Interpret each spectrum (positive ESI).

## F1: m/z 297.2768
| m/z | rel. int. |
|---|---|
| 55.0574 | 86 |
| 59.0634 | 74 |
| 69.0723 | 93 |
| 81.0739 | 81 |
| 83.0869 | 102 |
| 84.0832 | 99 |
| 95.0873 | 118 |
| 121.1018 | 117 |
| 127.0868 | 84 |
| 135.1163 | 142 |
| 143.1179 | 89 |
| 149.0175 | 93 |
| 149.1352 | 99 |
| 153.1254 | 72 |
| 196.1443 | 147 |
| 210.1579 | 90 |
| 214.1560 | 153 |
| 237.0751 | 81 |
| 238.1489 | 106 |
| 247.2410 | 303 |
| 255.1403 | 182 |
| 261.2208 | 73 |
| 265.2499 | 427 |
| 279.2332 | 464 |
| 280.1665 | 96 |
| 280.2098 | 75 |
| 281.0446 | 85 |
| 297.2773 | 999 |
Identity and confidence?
The ion is C19H37O2+. This scan alone may not settle the call. Elutes at 145 s.

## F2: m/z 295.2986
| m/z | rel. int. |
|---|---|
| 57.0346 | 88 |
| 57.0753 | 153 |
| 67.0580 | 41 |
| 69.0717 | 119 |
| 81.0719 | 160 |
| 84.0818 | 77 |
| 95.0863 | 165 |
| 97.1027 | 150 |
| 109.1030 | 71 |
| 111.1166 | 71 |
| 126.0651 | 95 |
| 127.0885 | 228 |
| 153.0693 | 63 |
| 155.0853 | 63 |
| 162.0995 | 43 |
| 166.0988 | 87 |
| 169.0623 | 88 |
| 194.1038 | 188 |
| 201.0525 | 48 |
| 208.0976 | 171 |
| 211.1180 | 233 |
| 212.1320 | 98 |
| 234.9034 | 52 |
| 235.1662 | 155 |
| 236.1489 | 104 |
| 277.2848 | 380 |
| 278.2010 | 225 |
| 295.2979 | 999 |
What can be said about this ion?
Small ions: 111.1166 C8H15+, 95.0863 C7H11+, 84.0818 C5H10N+, 57.0346 C3H5O+. Formula: undetermined. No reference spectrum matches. Elutes at 155 s.

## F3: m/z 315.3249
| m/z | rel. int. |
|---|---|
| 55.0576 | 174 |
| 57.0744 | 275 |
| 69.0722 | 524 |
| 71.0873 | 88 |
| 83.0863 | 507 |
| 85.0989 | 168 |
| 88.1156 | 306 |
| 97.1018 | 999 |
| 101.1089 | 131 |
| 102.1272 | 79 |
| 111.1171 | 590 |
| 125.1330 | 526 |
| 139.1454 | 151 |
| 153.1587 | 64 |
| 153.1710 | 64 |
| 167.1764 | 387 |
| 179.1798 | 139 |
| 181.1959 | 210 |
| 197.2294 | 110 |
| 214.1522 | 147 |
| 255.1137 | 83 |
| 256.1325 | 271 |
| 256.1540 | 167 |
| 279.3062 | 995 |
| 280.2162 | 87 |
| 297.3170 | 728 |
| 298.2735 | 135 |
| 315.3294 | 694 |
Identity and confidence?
Losses from the precursor: H2O to 297.3170, 2 H2O to 279.3062. Tentative formulas, best first: C20H43O2+ (44% of fragment height). If right, neutral C20H42O2, [M+H]+. Under C20H43O2+: fragments: 297.3170 C20H41O+, 279.3062 C20H39+, 125.1330 C9H17+, 111.1171 C8H15+, 97.1018 C7H13+, 83.0863 C6H11+. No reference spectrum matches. Elutes at 155 s.

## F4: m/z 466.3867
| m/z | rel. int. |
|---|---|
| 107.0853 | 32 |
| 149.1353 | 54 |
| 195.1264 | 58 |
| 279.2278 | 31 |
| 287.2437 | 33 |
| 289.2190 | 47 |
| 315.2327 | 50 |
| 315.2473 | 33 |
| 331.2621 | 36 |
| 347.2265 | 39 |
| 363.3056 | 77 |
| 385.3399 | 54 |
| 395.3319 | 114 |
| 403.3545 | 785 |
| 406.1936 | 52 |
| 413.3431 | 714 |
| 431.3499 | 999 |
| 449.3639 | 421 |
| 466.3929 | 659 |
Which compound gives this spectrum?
Tentative composition C28H52NO4+. The call may need more than this one scan. Elutes at 156 s.

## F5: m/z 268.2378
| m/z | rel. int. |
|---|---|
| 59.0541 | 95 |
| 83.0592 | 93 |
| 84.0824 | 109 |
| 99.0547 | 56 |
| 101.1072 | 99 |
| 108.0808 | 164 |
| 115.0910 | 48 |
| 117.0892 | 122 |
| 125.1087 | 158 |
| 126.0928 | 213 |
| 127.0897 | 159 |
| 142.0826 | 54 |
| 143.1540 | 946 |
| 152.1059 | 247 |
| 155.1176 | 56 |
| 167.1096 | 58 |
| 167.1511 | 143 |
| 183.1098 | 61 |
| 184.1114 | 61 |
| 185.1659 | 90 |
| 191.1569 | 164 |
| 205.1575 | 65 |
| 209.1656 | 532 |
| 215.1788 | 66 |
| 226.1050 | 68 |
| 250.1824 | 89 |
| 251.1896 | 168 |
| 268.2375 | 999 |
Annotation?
Losses from the precursor: C3H9N to 209.1656. Small ions: 143.1540 C8H19N2+, 125.1087 C7H13N2+, 108.0808 C7H10N+, 101.1072 C5H13N2+. Tentative formulas, best first: C15H30N3O+ (46% of fragment height). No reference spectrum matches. Elutes at 158 s.

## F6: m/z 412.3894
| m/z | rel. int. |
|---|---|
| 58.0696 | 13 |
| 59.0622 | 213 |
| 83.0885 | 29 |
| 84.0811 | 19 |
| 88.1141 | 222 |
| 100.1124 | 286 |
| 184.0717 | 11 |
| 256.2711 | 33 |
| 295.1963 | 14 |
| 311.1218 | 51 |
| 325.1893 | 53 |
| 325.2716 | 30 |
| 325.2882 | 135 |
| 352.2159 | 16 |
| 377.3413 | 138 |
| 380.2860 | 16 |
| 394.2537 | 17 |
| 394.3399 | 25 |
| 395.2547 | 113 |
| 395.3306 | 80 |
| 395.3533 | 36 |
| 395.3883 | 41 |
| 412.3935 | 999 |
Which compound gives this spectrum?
Tentative composition C24H50N3O2+. This scan alone may not settle the call. Elutes at 158 s.

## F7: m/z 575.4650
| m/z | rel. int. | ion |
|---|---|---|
| 171.1087 | 13 |  |
| 279.2267 | 37 |  |
| 291.2324 | 24 | C19H31O2+ |
| 323.2774 | 22 |  |
| 389.3420 | 77 | C26H45O2+ |
| 397.3269 | 12 |  |
| 403.3589 | 110 | C27H47O2+ |
| 413.3388 | 19 |  |
| 415.3474 | 12 |  |
| 441.3630 | 15 |  |
| 449.3628 | 16 | C28H49O4+ |
| 461.3608 | 42 | C29H49O4+ |
| 475.3701 | 29 |  |
| 515.3414 | 13 |  |
| 521.4352 | 15 | C36H57O2+ |
| 539.4462 | 90 | C36H59O3+ |
| 543.3897 | 61 |  |
| 557.4570 | 384 | C36H61O4+ |
| 575.4650 | 999 | C36H63O5+ precursor |
Identity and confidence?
Tentative composition C36H63O5+. This scan alone may not settle the call. (p = 0.76). Elutes at 159 s.

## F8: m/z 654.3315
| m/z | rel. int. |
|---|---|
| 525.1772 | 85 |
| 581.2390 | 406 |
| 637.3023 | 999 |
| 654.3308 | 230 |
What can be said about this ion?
Tentative composition C33H54NO8P2+. This scan alone may not settle the call. Elutes at 159 s.

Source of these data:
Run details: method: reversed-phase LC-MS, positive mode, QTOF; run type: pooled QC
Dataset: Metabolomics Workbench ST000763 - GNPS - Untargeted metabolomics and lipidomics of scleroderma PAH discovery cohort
